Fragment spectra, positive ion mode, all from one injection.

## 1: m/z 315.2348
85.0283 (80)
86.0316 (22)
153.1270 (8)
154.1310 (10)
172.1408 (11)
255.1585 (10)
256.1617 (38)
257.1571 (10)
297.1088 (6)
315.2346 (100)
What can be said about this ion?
Mass differences fit C3H9N to 256.1617. Low-mass fragments fit 153.1270 C10H17O+, 85.0283 C4H5O2+. Formula: undetermined. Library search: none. RT 774 s.

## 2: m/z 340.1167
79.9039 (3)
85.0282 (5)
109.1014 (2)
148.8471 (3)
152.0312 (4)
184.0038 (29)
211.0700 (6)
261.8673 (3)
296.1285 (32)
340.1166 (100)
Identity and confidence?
Low-mass fragments fit 109.1014 C8H13+, 85.0282 C4H5O2+. Formula: undetermined. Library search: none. RT 773 s.

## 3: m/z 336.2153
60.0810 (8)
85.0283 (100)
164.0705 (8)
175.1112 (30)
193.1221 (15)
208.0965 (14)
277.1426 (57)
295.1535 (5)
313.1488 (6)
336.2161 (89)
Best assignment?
Best ion formula, uncertain: C19H30NO4+. RT 780 s.
Fragment ions: 336.2161 C19H30NO4+ precursor | 277.1426 C16H21O4+ (loss of C3H9N) | 208.0965 C11H14NO3+ | 193.1221 C12H17O2+ | 175.1112 C12H15O+ | 164.0705 C9H10NO2+ | 85.0283 C4H5O2+ | 60.0810 C3H10N+
Chance of each structure for C19H29NO4 [M+H]+: 0.15 CCCCCc1ccc(C(=O)OC(CC(=O)[O-])C[N+](C)(C)C)cc1 (in silico) | 0.85 none of these

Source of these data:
Organism: Homo sapiens
Treatment: nonsmokers
Material: urine
Method: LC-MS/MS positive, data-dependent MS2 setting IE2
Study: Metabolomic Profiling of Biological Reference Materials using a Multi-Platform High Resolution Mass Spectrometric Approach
